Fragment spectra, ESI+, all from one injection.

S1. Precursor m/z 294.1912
strong (>30%): 101.0599 [C5H9O2+] 113.0599 [C6H9O2+] 207.0995
medium (5-30%): 55.0547 [C4H7+] 57.0340 [C3H5O+] 59.0496 [C3H7O+] 67.0546 [C5H7+] 71.0495 [C4H7O+] 73.0287 [C3H5O2+] 73.0650 [C4H9O+] 83.0493 [C5H7O+] 85.0285 [C4H5O2+] 85.0649 [C5H9O+] 95.0492 [C6H7O+] 95.0856 [C7H11+] 97.0649 [C6H9O+] 99.0441 [C5H7O2+] 102.0632 109.0650 [C7H9O+] 111.0055 111.0443 [C6H7O2+] 111.0806 [C7H11O+] 115.0755 [C6H11O2+] 121.1015 123.0807 125.0600 [C7H9O2+] 131.0707 [C6H11O3+] 139.0757 [C8H11O2+] 141.0549 [C7H9O3+] 153.0913 [C9H13O2+] 159.0652 [C7H11O4+] 208.1033 249.1098 277.1054
weak (<5%): 75.0444 [C3H7O2+] 259.1180
ID: Ion C13H28NO6+, likely [M+NH4]+ of C13H24O6; structure open. RT = 147 s

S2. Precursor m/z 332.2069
strong (>30%): 74.0967 [C4H12N+] 97.0649 [C6H9O+] 101.0599 [C5H9O2+] 109.0650 [C7H9O+] 123.0807 169.0861 [C9H13O3+]
medium (5-30%): 72.0811 [C4H10N+] 83.0493 [C5H7O+] 86.0966 [C5H12N+] 99.0442 [C5H7O2+] 111.0442 [C6H7O2+] 111.0807 [C7H11O+] 113.0599 [C6H9O2+] 115.0756 [C6H11O2+] 120.0811 [C8H10N+] 121.1014 125.0600 [C7H9O2+] 127.0757 [C7H11O2+] 131.0707 [C6H11O3+] 139.0758 [C8H11O2+] 151.0756 [C9H11O2+] 153.0548 [C8H9O3+] 153.0913 [C9H13O2+] 155.0704 [C8H11O3+] 165.0912 [C10H13O2+] 170.0895 183.1020 [C10H15O3+] 185.1653 191.1069 211.0970 233.1171 [C14H17O3+] 251.1279 [C14H19O4+] 269.1386 [C14H21O5+] 279.1230 297.1337 332.2076 [C16H30NO6+ precursor]
ID: Tentative composition C16H30NO6+. Another ion of the same compound would help confirm this. RT = 150 s

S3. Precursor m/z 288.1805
strong (>30%): 169.0861 [C9H13O3+]
medium (5-30%): 101.0598 [C5H9O2+] 109.0650 [C7H9O+] 111.0442 [C6H7O2+] 121.1014 123.0807 127.0756 [C7H11O2+] 139.1121 [C9H15O+] 167.1068 [C10H15O2+] 185.1176 [C10H17O3+] 227.1279 [C12H19O4+] 273.1334
weak (<5%): 97.0649 [C6H9O+] 157.1224 [C9H17O2+]
ID: Ion C14H26NO5+, likely [M+NH4]+ of C14H22O5; structure open. RT = 146 s

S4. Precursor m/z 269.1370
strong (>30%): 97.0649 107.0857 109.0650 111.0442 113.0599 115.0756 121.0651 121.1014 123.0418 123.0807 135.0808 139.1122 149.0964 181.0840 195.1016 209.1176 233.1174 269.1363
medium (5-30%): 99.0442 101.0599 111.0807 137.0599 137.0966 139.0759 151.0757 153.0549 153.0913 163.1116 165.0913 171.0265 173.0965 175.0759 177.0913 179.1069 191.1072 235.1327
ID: Small ions: 153.0549 C8H9O3+, 149.0964 C10H13O+, 139.1122 C9H15O+, 135.0808 C9H11O+, 121.0651 C8H9O+, 115.0756 C6H11O2+, 113.0599 C6H9O2+, 111.0807 C7H11O+, 111.0442 C6H7O2+, 109.0650 C7H9O+, 107.0857 C8H11+, 101.0599 C5H9O2+, 99.0442 C5H7O2+, 97.0649 C6H9O+. Candidate ion formulas, none certain: C12H22NaO5+, score 0.11. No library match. RT = 153 s

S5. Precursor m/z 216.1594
strong (>30%): 95.0856 [C7H11+] 97.0649 [C6H9O+] 155.1068 [C9H15O2+]
medium (5-30%): 93.0699 [C7H9+] 107.0857 [C8H11+] 109.0650 [C7H9O+] 109.1013 [C8H13+] 111.0443 [C6H7O2+] 111.0806 [C7H11O+] 123.0806 124.0839 125.0966 [C8H13O+] 135.0807 [C9H11O+] 137.0965 139.0757 [C8H11O2+] 153.0912 [C9H13O2+] 165.0910 181.0862 183.1021 199.0969 201.1128
weak (<5%): 83.0857 [C6H11+] 99.0441 [C5H7O2+] 113.0598 [C6H9O2+] 115.0755 [C6H11O2+] 121.0651 [C8H9O+] 163.0754
ID: Ion C11H22NO3+, likely [M+NH4]+ of C11H18O3; structure open. RT = 149 s

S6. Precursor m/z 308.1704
strong (>30%): 97.0649 [C6H9O+] 101.0599 [C5H9O2+] 109.0650 [C7H9O+] 111.0806 [C7H11O+] 113.0599 [C6H9O2+] 115.0756 [C6H11O2+] 123.0807 125.0600 [C7H9O2+] 169.0861 [C9H13O3+]
medium (5-30%): 55.0548 [C4H7+] 59.0496 [C3H7O+] 69.0702 [C5H9+] 71.0495 [C4H7O+] 81.0701 [C6H9+] 83.0493 [C5H7O+] 85.0286 [C4H5O2+] 85.0649 [C5H9O+] 93.0700 [C7H9+] 95.0492 [C6H7O+] 95.0855 [C7H11+] 99.0440 [C5H7O2+] 103.0391 [C4H7O3+] 107.0857 [C8H11+] 111.0443 [C6H7O2+] 121.1015 125.0213 125.0965 [C8H13O+] 127.0756 [C7H11O2+] 131.0706 [C6H11O3+] 135.0808 [C9H11O+] 141.0915 [C8H13O2+] 149.0966 [C10H13O+] 153.0911 [C9H13O2+] 187.0967 [C9H15O4+] 207.0996 221.1149
ID: Tentative composition C13H26NO7+. RT = 148 s

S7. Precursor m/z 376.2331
strong (>30%): 74.0967 [C4H12N+] 97.0649 [C6H9O+] 99.0441 [C5H7O2+] 101.0599 [C5H9O2+] 109.0650 [C7H9O+] 115.0756 [C6H11O2+] 116.0708 [C5H10NO2+] 123.0806 125.0600 [C7H9O2+] 169.0861 [C9H13O3+] 183.1018 [C10H15O3+] 376.2336 [C18H34NO7+ precursor]
medium (5-30%): 59.0497 [C3H7O+] 70.0655 [C4H8N+] 83.0493 [C5H7O+] 93.0699 [C7H9+] 95.0492 [C6H7O+] 95.0855 [C7H11+] 103.0390 [C4H7O3+] 107.0857 [C8H11+] 109.1013 [C8H13+] 111.0443 [C6H7O2+] 111.0806 [C7H11O+] 113.0598 [C6H9O2+] 121.1014 127.0758 [C7H11O2+] 131.0706 [C6H11O3+] 137.0965 139.0758 [C8H11O2+] 141.0551 [C7H9O3+] 141.0916 [C8H13O2+] 151.0756 [C9H11O2+] 153.0912 [C9H13O2+] 155.0704 [C8H11O3+] 181.0860 [C10H13O3+] 197.0815 [C10H13O4+]
ID: Tentative composition C18H34NO7+. RT = 155 s

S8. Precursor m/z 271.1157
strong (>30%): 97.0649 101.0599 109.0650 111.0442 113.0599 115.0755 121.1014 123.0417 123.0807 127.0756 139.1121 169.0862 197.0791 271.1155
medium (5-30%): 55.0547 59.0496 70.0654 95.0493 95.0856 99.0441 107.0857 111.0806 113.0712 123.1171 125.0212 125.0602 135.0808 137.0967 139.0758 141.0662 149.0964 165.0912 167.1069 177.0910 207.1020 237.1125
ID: Small ions: 141.0662 C6H9N2O2+, 139.1121 C9H15O+, 135.0808 C9H11O+, 127.0756 C7H11O2+, 115.0755 C6H11O2+, 113.0712 C5H9N2O+, 113.0599 C6H9O2+, 111.0806 C7H11O+, 109.0650 C7H9O+, 107.0857 C8H11+, 101.0599 C5H9O2+, 97.0649 C6H9O+, 95.0856 C7H11+, 95.0493 C6H7O+, 70.0654 C4H8N+, 59.0496 C3H7O+, 55.0547 C4H7+. No formula scored well. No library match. RT = 147 s

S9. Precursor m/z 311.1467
strong (>30%): 123.0419 [C5H8NaO2+] 181.0838 [C8H14NaO3+] 311.1469 [C14H24NaO6+ precursor]
medium (5-30%): 80.0235 97.0649 [C6H9O+] 109.0650 [C7H9O+] 111.0443 [C6H7O2+] 113.0598 [C6H9O2+] 115.0756 [C6H11O2+] 121.0624 [C6H10NaO+] 123.0808 125.0214 [C4H6NaO3+] 137.0580 [C6H10NaO2+] 138.0655 183.0632 [C7H12NaO4+] 195.0999 [C9H16NaO3+] 209.0791 [C9H14NaO4+] 223.0944 [C10H16NaO4+] 253.1411 [C12H22NaO4+]
weak (<5%): 95.0468 [C4H8NaO+] 95.0856 [C7H11+] 125.0600 [C7H9O2+] 169.0862 [C9H13O3+] 237.1102 [C11H18NaO4+]
ID: Tentative composition C14H24NaO6+. RT = 154 s

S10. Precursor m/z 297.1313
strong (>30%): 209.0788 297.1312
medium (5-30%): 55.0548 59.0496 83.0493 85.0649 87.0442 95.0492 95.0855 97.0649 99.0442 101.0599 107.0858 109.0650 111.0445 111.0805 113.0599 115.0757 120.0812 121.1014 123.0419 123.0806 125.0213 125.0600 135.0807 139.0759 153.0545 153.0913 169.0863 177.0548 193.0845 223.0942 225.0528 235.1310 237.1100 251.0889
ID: Mass differences fit C2H6O to 251.0889, C2H4O2 to 237.1100. Small ions: 135.0807 C9H11O+, 125.0600 C7H9O2+, 120.0812 C8H10N+, 115.0757 C6H11O2+, 113.0599 C6H9O2+, 111.0805 C7H11O+, 111.0445 C6H7O2+, 109.0650 C7H9O+, 107.0858 C8H11+, 101.0599 C5H9O2+, 99.0442 C5H7O2+, 97.0649 C6H9O+, 95.0855 C7H11+, 95.0492 C6H7O+, 87.0442 C4H7O2+, 85.0649 C5H9O+, 83.0493 C5H7O+, 59.0496 C3H7O+, 55.0548 C4H7+. No formula scored well. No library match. RT = 154 s

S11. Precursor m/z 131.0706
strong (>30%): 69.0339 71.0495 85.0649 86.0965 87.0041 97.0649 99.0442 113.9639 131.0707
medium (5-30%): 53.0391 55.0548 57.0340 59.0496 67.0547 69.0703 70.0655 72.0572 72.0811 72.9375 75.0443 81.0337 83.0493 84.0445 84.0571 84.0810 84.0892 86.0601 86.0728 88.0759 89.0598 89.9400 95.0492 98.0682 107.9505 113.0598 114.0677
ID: Mass differences fit H2O to 113.0598, CH4O to 99.0442, CH2O2 to 85.0649, C2H4O2 to 71.0495. Small ions: 113.0598 C6H9O2+, 99.0442 C5H7O2+, 97.0649 C6H9O+, 89.0598 C4H9O2+, 86.0601 C4H8NO+, 85.0649 C5H9O+, 84.0445 C4H6NO+, 83.0493 C5H7O+, 75.0443 C3H7O2+, 71.0495 C4H7O+, 70.0655 C4H8N+, 69.0703 C5H9+, 69.0339 C4H5O+, 67.0547 C5H7+, 59.0496 C3H7O+, 57.0340 C3H5O+, 55.0548 C4H7+, 53.0391 C4H5+. No formula scored well. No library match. RT = 149 s

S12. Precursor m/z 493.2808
strong (>30%): 98.0965 [C6H12N+] 100.0757 [C5H10NO+] 119.0494 [C8H7O+] 155.1181 [C8H15N2O+] 251.0704 [C16H11O3+] 265.0859 [C17H13O3+] 493.2810 [C28H37N4O4+ precursor]
medium (5-30%): 70.0655 [C4H8N+] 72.0811 [C4H10N+] 84.0809 [C5H10N+] 86.0966 [C5H12N+] 112.1122 [C7H14N+] 113.0711 [C5H9N2O+] 116.0709 [C5H10NO2+] 120.0571 [C8H8O+•] 120.0811 [C8H10N+] 129.1390 [C7H17N2+] 156.1214 169.1338 [C9H17N2O+] 171.1491 [C9H19N2O+] 172.1450 [C8H18N3O+] 212.1761 [C11H22N3O+] 214.1916 [C11H24N3O+] 229.2024 [C11H25N4O+] 252.0739 253.0861 [C16H13O3+] 266.0896 269.0813 322.1438 [C20H20NO3+] 450.2393 [C26H32N3O4+] 464.2557 [C27H34N3O4+]
weak (<5%): 91.0544 [C7H7+] 110.0967 [C7H12N+] 120.0532 476.2536 [C28H34N3O4+]
ID: [M+H]+ of C28H36N4O4; a weak lead is O=C1C2c3cc(ccc3OC2c2ccc(O)cc2)C2CC(O)=NCCCN1CCCCNCCCN2 or something close to it. RT = 150 s.
Ranked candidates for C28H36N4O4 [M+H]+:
- O=C1C2c3cc(ccc3OC2c2ccc(O)cc2)C2CC(O)=NCCCN1CCCCNCCCN2 35%
- O=C1CC2NCCCNCCCCN(CCCN1)C(=O)C=Cc1ccc(O)c(c1)Oc1ccc2cc1 12%
- O=C1CC2NCCCNCCCCN(CCCN1)C(=O)C1c3c(cccc32)OC1c1ccc(O)cc1 11%
- O=C1CC2NCCCCNCCCN(CCCN1)C(=O)C1c3cc2ccc3OC1c1ccc(O)cc1 6%
- not listed 36%

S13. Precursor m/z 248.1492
strong (>30%): 85.0649 [C5H9O+] 99.0442 [C5H7O2+] 101.0599 [C5H9O2+] 111.0807 [C7H11O+] 113.0599 [C6H9O2+] 171.0654 [C8H11O4+]
medium (5-30%): 55.0548 [C4H7+] 57.0340 [C3H5O+] 59.0496 [C3H7O+] 67.0546 [C5H7+] 71.0495 [C4H7O+] 83.0493 [C5H7O+] 85.0285 [C4H5O2+] 93.0700 [C7H9+] 95.0493 [C6H7O+] 95.0856 [C7H11+] 97.0649 [C6H9O+] 103.0390 [C4H7O3+] 107.0857 [C8H11+] 109.0651 [C7H9O+] 111.0443 [C6H7O2+] 114.0632 115.0756 [C6H11O2+] 123.0807 125.0600 [C7H9O2+] 127.0757 [C7H11O2+] 139.0758 [C8H11O2+] 141.0550 153.0913 [C9H13O2+] 167.1069 [C10H15O2+] 171.1018 [C9H15O3+] 173.0811 [C8H13O4+] 191.0684 195.1021 [C11H15O3+] 213.1125 [C11H17O4+] 231.0866
ID: Ion C11H22NO5+, likely [M+NH4]+ of C11H18O5; structure open. A better scan would help confirm this. RT = 155 s

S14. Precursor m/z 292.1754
strong (>30%): 59.0496 [C3H7O+] 97.0649 [C6H9O+] 101.0598 [C5H9O2+] 109.0650 [C7H9O+] 123.0807 131.0706 [C6H11O3+] 169.0861 170.0894
medium (5-30%): 81.0701 [C6H9+] 83.0493 [C5H7O+] 93.0700 [C7H9+] 95.0856 [C7H11+] 99.0441 [C5H7O2+] 99.0806 [C6H11O+] 110.0683 111.0442 [C6H7O2+] 111.0806 [C7H11O+] 113.0598 [C6H9O2+] 115.0755 [C6H11O2+] 121.1015 124.0841 125.0600 [C7H9O2+] 127.0756 [C7H11O2+] 128.0790 132.0740 139.0757 [C8H11O2+] 139.1121 [C9H15O+] 141.0914 [C8H13O2+] 168.1102 171.0907 171.1014 [C9H15O3+] 187.0970 [C9H15O4+] 215.0917 [C10H15O5+] 228.1312 239.1279 [C13H19O4+] 274.1366
ID: Ion C13H26NO6+, likely [M+NH4]+ of C13H22O6; structure open. RT = 155 s

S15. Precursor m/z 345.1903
strong (>30%): 101.0598 [C5H9O2+] 109.0650 [C7H9O+] 123.0807 169.0861 [C9H13O3+]
medium (5-30%): 74.0967 81.0700 [C6H9+] 95.0492 [C6H7O+] 95.0856 [C7H11+] 97.0649 [C6H9O+] 99.0441 [C5H7O2+] 103.0390 [C4H7O3+] 111.0443 [C6H7O2+] 115.0756 [C6H11O2+] 121.1014 123.0417 125.0600 [C7H9O2+] 127.0756 [C7H11O2+] 137.0601 [C8H9O2+] 139.0735 139.1121 [C9H15O+] 141.0914 [C8H13O2+] 143.0706 [C7H11O3+] 151.0755 [C9H11O2+] 153.0549 [C8H9O3+] 155.0683 167.1069 [C10H15O2+] 170.0893 181.0845 183.0632 183.1020 [C10H15O3+] 187.0970 [C9H15O4+] 207.1383 [C13H19O2+] 213.1099 255.1203 311.1493 [C16H23O6+] 345.1883 [C17H29O7+ precursor]
ID: Ion C17H29O7+, likely [M+H]+ of C17H28O7; structure open. A better scan would help confirm this. RT = 151 s

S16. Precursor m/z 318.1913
strong (>30%): 74.0967 97.0649 [C6H9O+] 101.0598 [C5H9O2+] 109.0650 [C7H9O+] 111.0443 [C6H7O2+] 115.0756 [C6H11O2+] 123.0807 169.0861 [C9H13O3+] 318.1919 [C15H28NO6+ precursor]
medium (5-30%): 83.0493 [C5H7O+] 85.0286 [C4H5O2+] 95.0857 [C7H11+] 99.0441 [C5H7O2+] 107.0857 [C8H11+] 111.0806 [C7H11O+] 113.0598 [C6H9O2+] 125.0600 [C7H9O2+] 127.0756 [C7H11O2+] 137.0964 139.0758 [C8H11O2+] 141.0914 [C8H13O2+] 149.0963 [C10H13O+] 151.0755 [C9H11O2+] 155.1069 [C9H15O2+] 165.0913 [C10H13O2+] 167.0706 [C9H11O3+] 176.1071 179.1070 181.0861 183.1022 [C10H15O3+] 185.0814 [C9H13O4+] 207.1015 [C12H15O3+] 225.1123 [C12H17O4+] 255.1227 [C13H19O5+] 283.1178 285.1335
ID: Tentative composition C15H28NO6+. RT = 147 s

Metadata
Species: Mus musculus
MS platform: Q Exactive
This injection: treatment: mono-colonized with Prevotella copri; material: feces
Study: Mono-Colonized GF Reporter Mice
MassIVE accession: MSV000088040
